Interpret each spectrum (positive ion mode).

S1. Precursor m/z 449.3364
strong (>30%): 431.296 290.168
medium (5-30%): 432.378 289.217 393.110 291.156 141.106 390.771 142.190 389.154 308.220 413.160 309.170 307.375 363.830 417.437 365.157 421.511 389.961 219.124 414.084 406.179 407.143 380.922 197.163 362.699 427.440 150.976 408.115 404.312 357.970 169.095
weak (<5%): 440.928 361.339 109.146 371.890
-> Ion formula probably C26H45N2O4+. A better scan would help confirm this. Some main peaks are unassigned, so the spectrum may be mixed. RT = 14.2 min

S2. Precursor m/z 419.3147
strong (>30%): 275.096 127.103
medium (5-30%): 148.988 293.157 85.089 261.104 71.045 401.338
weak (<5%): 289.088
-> Ion formula probably C26H43O4+. A better scan would help confirm this. Some main peaks are unassigned, so the spectrum may be mixed. RT = 14.2 min

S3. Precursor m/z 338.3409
strong (>30%): 338.342 [precursor]
medium (5-30%): 303.305 [C22H39+ loss of H2O + NH3] 321.315 [C22H41O+ loss of NH3] 97.101 [C7H13+] 135.117 [C10H15+] 114.091 [C6H12NO+] 111.117 [C8H15+] 149.133 [C11H17+] 95.085 [C7H11+] 128.107 [C7H14NO+] 109.101 [C8H13+] 121.101 [C9H13+]
weak (<5%): 163.148 [C12H19+] 123.117 [C9H15+] 142.123 [C8H16NO+] 100.076 [C5H10NO+] 125.096 [C8H13O+] 177.164 [C13H21+] 111.080 [C7H11O+] 156.138 [C9H18NO+] 125.132 [C9H17+] 191.179 139.112 [C9H15O+] 170.154 [C10H20NO+] 97.065 [C6H9O+] 153.127 [C10H17O+] 184.170 [C11H22NO+] 226.217 [C14H28NO+] 212.201 [C13H26NO+] 240.233 [C15H30NO+ loss of C7H14] 198.185 [C12H24NO+] 137.132 [C10H17+] 205.195 107.086 [C8H11+] 268.263 [C17H34NO+ loss of C5H10] 219.211
-> Tentatively the lipid FA 22:1 amide (C22H43NO, [M+H]+). Estimated probability 0.60. RT = 14.5 min

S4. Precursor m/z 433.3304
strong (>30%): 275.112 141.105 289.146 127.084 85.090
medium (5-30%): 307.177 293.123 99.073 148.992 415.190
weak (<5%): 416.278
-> Ion formula probably C27H45O4+. A better scan would help confirm this. Some main peaks are unassigned, so the spectrum may be mixed. RT = 14.5 min

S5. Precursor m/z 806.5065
strong (>30%): 806.509 [precursor]
medium (5-30%): 370.174 588.341 152.007 [C3H3N3NaO3+] 241.156 219.174 [C15H23O+]
-> Tentatively CC(C)Cc1cc(Cn2c(=O)n(Cc3cc(CC(C)C)c(O)c(C(C)(C)C)c3)c(=O)n(Cc3cc(CC(C)C)c(O)c(C(C)(C)C)c3)c2=O)cc(C(C)(C)C)c1O or a related isomer (C48H69N3O6, [M+Na]+). Likely class: Benzene and substituted derivatives. Estimated probability 0.51. RT = 14.6 min.
Candidates for C48H69N3O6 [M+Na]+, with the chance of each: 30% Irganox 3114, CC(C)(C)c1cc(Cn2c(=O)n(Cc3cc(C(C)(C)C)c(O)c(C(C)(C)C)c3)c(=O)n(Cc3cc(C(C)(C)C)c(O)c(C(C)(C)C)c3)c2=O)cc(C(C)(C)C)c1O | 3% CC(C)Cc1cc(Cn2c(=O)n(Cc3cc(CC(C)C)c(O)c(C(C)(C)C)c3)c(=O)n(Cc3cc(CC(C)C)c(O)c(C(C)(C)C)c3)c2=O)cc(C(C)(C)C)c1O | 67% something else

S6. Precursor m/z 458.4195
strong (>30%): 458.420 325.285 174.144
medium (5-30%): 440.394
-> Composition C27H56NO4+; not identified further. A better scan would help confirm this. Some main peaks are unassigned, so the spectrum may be mixed. RT = 14.6 min

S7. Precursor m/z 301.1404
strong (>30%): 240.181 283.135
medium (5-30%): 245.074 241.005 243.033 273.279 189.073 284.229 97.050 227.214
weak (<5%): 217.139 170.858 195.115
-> Composition C16H22NaO4+; not identified further. Another ion of the same compound would help confirm this. RT = 14.7 min

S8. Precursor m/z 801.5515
strong (>30%): 219.113 [C12H15N2O2+] 784.569
medium (5-30%): 783.914 728.327 203.061 782.936
-> Ion formula probably C48H73N4O6+. Another ion of the same compound would help confirm this. Estimated probability 0.73. RT = 14.8 min

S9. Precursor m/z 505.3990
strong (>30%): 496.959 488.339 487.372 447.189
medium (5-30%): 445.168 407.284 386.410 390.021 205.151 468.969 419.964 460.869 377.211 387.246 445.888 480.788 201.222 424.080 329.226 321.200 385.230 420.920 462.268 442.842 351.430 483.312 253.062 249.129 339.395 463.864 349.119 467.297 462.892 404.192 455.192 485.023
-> Ion formula probably C30H53N2O4+. A better scan would help confirm this. Some main peaks are unassigned, so the spectrum may be mixed. RT = 15.0 min

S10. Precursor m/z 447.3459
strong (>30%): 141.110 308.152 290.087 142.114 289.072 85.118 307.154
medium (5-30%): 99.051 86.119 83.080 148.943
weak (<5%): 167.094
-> Ion formula probably C28H47O4+. A better scan would help confirm this. Some main peaks are unassigned, so the spectrum may be mixed. RT = 15.0 min

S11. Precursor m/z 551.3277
strong (>30%): 439.203 [C26H32O4P+]
medium (5-30%): 383.141 [C22H24O4P+] 495.266 [C30H40O4P+ loss of C4H8]
-> Tentatively bis(2,4-ditert-butylphenyl) phenyl phosphate, CC(C)(C)c1ccc(OP(=O)(Oc2ccccc2)Oc2ccc(C(C)(C)C)cc2C(C)(C)C)c(C(C)(C)C)c1 (C34H47O4P, [M+H]+). Likely class: Organic phosphoric acids and derivatives. Estimated probability 0.55. RT = 15.1 min.
Candidates for C34H47O4P [M+H]+, with the chance of each: 55% bis(2,4-ditert-butylphenyl) phenyl phosphate, CC(C)(C)c1ccc(OP(=O)(Oc2ccccc2)Oc2ccc(C(C)(C)C)cc2C(C)(C)C)c(C(C)(C)C)c1 | 45% something else

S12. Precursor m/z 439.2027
strong (>30%): 383.141 [C22H24O4P+ loss of C4H8] 327.078 [C18H16O4P+] 439.203 [precursor]
-> C26H32O4P+; most likely C26H31O4P as [M+H]+. No structure assigned. Estimated probability 0.78. RT = 15.1 min.
Candidates for C26H31O4P [M+H]+, with the chance of each: 30% bis(4-tert-butylphenyl) phenyl phosphate, CC(C)(C)c1ccc(OP(=O)(Oc2ccccc2)Oc2ccc(C(C)(C)C)cc2)cc1 | 12% bis(2-tert-butylphenyl) phenyl phosphate, CC(C)(C)c1ccccc1OP(=O)(Oc1ccccc1)Oc1ccccc1C(C)(C)C | 3% (2,4-ditert-butylphenyl) diphenyl phosphate, CC(C)(C)c1ccc(OP(=O)(Oc2ccccc2)Oc2ccccc2)c(C(C)(C)C)c1 | 55% something else

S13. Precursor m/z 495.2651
strong (>30%): 439.203 [C26H32O4P+ loss of C4H8] 383.141 [C22H24O4P+]
medium (5-30%): 327.078 [C18H16O4P+]
-> Tentatively tris(4-tert-butylphenyl) phosphate, CC(C)(C)c1ccc(OP(=O)(Oc2ccc(C(C)(C)C)cc2)Oc2ccc(C(C)(C)C)cc2)cc1 (C30H39O4P, [M+H]+). Likely class: Organic phosphoric acids and derivatives. Estimated probability 0.53. RT = 15.2 min.
Candidates for C30H39O4P [M+H]+, with the chance of each: 53% tris(4-tert-butylphenyl) phosphate, CC(C)(C)c1ccc(OP(=O)(Oc2ccc(C(C)(C)C)cc2)Oc2ccc(C(C)(C)C)cc2)cc1 | 9% Tris(tert-butylphenyl) phosphate, CC(C)(C)c1ccccc1OP(=O)(Oc1ccccc1C(C)(C)C)Oc1ccccc1C(C)(C)C | 6% tris[4-(2-methylpropyl)phenyl] phosphate, CC(C)Cc1ccc(OP(=O)(Oc2ccc(CC(C)C)cc2)Oc2ccc(CC(C)C)cc2)cc1 | 32% something else

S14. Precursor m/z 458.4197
strong (>30%): 174.149 [C9H20NO2+] 458.421 [precursor] 325.311 [C21H41O2+]
medium (5-30%): 156.138 [C9H18NO+] 440.411 [C27H54NO3+ loss of H2O]
-> Ion formula probably C27H56NO4+. A better scan would help confirm this. Estimated probability 0.78. RT = 15.2 min

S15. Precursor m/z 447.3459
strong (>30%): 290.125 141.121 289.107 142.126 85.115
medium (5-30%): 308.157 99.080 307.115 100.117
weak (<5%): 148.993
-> Ion formula probably C28H47O4+. A better scan would help confirm this. Some main peaks are unassigned, so the spectrum may be mixed. RT = 15.6 min

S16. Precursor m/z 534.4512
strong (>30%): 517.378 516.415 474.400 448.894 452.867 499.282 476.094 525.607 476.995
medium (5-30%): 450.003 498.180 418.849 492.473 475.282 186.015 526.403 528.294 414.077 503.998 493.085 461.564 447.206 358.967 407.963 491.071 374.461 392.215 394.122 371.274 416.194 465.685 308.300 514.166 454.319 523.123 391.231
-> Ion formula probably C33H60NO4+. Some main peaks are unassigned, so the spectrum may be mixed. RT = 15.7 min

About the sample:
MS platform: LTQ Velos ETD
Run type: pooled QC
Method: LC-MS/MS lipidomics, positive mode
Data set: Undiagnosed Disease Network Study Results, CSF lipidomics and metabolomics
